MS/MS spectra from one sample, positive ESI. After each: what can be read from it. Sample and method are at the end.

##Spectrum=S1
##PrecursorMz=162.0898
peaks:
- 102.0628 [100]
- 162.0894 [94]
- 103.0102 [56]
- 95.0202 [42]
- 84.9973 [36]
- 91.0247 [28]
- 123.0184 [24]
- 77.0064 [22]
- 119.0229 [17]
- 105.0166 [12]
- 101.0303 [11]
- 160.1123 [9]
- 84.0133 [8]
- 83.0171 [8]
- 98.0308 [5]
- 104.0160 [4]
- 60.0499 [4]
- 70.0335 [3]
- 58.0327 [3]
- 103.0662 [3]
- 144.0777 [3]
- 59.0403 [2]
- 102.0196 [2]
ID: Unknown. Retention 22 s.

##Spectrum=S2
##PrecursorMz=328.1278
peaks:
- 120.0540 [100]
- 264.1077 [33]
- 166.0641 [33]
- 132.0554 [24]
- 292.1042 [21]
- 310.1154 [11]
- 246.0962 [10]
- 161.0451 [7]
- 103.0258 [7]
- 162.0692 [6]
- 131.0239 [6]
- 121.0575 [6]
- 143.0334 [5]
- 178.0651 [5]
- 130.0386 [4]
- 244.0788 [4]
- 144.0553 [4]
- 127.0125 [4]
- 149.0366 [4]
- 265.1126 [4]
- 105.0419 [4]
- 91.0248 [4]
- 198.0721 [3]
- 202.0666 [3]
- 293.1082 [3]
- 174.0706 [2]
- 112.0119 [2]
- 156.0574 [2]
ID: Precursor loses H2O to 310.1154. Small ions: 132.0554 C7H6N3+. Retention 34 s.

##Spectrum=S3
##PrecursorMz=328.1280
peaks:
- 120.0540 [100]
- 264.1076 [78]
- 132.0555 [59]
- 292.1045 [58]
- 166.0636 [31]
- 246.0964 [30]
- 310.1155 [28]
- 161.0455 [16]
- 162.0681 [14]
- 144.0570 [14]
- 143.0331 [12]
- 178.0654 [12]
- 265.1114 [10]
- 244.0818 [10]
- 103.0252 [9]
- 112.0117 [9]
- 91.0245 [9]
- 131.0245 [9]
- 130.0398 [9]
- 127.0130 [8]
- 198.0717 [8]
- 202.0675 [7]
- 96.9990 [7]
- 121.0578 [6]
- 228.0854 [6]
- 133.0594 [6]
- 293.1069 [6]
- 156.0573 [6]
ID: Precursor loses H2O to 310.1155. Small ions: 132.0555 C7H6N3+, 130.0398 C7H4N3+. Retention 35 s.

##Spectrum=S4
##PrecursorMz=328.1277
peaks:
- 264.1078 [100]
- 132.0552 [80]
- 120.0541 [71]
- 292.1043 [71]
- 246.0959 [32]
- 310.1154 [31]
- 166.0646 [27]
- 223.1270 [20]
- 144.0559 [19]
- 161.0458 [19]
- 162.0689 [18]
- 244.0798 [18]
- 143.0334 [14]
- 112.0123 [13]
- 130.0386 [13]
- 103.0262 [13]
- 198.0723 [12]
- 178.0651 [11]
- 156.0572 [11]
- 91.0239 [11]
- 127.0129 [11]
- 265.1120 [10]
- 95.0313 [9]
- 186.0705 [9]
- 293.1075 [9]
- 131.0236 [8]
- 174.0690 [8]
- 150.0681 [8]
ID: Precursor loses H2O to 310.1154. Small ions: 132.0552 C7H6N3+. Retention 36 s.

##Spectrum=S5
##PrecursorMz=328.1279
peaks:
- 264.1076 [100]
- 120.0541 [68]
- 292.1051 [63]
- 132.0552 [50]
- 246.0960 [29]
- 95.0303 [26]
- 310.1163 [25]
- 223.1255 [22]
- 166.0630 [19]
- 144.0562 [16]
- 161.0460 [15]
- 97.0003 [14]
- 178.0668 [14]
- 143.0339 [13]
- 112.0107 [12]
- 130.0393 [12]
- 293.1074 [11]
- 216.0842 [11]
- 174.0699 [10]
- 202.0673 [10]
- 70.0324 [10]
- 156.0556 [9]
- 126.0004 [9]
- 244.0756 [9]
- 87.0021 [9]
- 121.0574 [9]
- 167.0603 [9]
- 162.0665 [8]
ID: Precursor loses H2O to 310.1163, 2 H2O to 292.1051. Small ions: 156.0556 C9H6N3+, 132.0552 C7H6N3+, 130.0393 C7H4N3+. Retention 38 s.

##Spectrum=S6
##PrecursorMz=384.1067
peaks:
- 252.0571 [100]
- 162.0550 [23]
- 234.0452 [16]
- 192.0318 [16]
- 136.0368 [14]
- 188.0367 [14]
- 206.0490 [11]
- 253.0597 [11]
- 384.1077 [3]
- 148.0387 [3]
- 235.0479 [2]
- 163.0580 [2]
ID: Tentative formulas, best first: C16H22N3O4S2+ 0.10. Retention 43 s.

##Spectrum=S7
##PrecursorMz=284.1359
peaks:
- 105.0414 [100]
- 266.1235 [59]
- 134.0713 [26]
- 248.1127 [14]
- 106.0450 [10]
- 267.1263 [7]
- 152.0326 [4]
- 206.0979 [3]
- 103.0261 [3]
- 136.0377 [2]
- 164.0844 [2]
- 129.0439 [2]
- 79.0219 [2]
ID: Tentative formulas, best first: C10H22NO8+ 0.24. Retention 47 s.

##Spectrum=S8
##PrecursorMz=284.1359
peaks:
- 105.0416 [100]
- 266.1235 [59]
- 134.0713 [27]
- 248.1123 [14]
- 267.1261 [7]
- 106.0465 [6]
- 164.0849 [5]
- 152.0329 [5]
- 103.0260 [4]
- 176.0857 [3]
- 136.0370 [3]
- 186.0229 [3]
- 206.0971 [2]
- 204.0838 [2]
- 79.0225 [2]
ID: Tentative formulas, best first: C10H22NO8+ 0.29. Precursor loses H2O to 266.1235. Retention 47 s.

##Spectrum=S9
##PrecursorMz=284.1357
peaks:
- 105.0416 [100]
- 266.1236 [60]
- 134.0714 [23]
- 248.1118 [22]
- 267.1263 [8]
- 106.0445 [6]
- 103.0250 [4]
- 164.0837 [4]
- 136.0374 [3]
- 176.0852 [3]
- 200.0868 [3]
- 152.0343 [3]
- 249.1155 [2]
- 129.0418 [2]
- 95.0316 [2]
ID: Tentative formulas, best first: C10H22NO8+ 0.34. Precursor loses H2O to 266.1236. Retention 51 s.

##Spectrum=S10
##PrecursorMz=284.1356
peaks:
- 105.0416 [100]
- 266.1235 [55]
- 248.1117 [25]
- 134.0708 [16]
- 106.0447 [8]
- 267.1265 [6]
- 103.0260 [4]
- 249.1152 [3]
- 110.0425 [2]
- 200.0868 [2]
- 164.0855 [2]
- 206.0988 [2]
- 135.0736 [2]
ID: Tentative formulas, best first: C10H22NO8+ 0.62; C11H18N5O4+ 0.33. The first would be C10H21NO8 as [M+H]+. Under C10H22NO8+: fragment formulas: 266.1235 C10H20NO7+, 248.1117 C10H18NO6+. Precursor loses H2O to 266.1235. Retention 53 s.

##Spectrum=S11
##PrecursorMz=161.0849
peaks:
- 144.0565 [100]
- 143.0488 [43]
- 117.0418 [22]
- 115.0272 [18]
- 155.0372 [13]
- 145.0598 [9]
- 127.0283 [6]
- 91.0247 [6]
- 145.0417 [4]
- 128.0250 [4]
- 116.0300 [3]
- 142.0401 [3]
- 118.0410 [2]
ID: Likely calcium adduct ion: CaC6H17O2+. Estimated probability 0.61. Retention 69 s.

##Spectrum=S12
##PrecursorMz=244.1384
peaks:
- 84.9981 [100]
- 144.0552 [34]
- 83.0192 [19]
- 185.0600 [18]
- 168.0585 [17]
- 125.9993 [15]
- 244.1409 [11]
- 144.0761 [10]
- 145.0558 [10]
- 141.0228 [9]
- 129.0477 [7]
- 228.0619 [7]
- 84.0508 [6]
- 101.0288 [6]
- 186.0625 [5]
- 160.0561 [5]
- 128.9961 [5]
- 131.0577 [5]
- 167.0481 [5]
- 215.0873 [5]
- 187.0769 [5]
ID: Small ions: 144.0761 C5H10N3O2+. Retention 77 s.

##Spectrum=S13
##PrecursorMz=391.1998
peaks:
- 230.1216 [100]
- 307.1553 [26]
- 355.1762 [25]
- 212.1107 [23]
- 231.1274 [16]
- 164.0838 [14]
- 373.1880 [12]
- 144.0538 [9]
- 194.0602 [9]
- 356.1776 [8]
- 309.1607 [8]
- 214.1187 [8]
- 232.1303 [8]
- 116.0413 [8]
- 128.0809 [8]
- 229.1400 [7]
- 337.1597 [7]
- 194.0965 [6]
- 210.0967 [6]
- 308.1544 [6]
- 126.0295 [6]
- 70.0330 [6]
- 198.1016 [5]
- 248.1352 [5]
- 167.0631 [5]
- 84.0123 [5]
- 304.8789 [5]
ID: Precursor loses H2O to 373.1880. Small ions: 128.0809 C5H10N3O+. Retention 80 s.

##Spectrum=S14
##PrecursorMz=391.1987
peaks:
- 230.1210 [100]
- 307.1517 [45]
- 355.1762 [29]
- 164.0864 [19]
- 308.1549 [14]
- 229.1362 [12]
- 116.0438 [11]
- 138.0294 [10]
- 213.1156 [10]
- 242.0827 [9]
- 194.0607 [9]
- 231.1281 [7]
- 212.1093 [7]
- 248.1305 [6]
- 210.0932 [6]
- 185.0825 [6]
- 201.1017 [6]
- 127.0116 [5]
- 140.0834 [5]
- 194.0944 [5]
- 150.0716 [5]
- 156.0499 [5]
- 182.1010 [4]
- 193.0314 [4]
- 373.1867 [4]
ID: Precursor loses 2 H2O to 355.1762. Small ions: 138.0294 C5H4N3O2+. Retention 84 s.

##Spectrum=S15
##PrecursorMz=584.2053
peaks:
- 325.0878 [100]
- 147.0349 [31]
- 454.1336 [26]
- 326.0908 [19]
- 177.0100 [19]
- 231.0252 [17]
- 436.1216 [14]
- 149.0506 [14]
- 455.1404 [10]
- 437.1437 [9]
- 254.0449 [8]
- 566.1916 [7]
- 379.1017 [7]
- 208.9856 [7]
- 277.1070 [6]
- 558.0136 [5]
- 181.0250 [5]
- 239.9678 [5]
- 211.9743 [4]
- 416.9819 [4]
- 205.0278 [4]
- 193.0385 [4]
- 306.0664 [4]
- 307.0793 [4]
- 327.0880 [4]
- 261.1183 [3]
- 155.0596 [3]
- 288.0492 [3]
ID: Tentative formulas, best first: C27H35N3NaO8S+ 0.08. Retention 92 s.

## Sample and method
Sample origin: Leucopaxillus albissimus
Acquired on: impact HD
Sample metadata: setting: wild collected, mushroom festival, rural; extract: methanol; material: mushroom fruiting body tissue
Data set: Mount Pisgah Mushrooms 2019 Samples
Tags: Mushrooms, Mount Pisgah
Repository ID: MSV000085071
